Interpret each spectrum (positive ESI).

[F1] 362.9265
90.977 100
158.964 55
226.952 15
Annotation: Likely salt cluster ion: C5H5O10Na6+. Confidence 0.94. Retention 31 s.

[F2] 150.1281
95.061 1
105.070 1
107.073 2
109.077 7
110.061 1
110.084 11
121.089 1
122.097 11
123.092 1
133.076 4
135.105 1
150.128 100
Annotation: Ion formula C10H16N+; adduct and structure open. Retention 20 s.

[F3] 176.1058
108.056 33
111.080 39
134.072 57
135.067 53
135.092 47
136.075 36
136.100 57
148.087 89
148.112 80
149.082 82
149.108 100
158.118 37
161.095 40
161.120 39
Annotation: Mass differences fit CO to 148.112. Retention 17 s.

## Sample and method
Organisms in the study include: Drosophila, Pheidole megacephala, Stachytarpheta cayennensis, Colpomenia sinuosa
Mass spectrometer: Q Exactive
Sample metadata: extract: methanol-water (7:3); method: C18 reverse phase, positive mode, Q Exactive; latitude and longitude as deposited: 21.63 N, 158.04 W
Study: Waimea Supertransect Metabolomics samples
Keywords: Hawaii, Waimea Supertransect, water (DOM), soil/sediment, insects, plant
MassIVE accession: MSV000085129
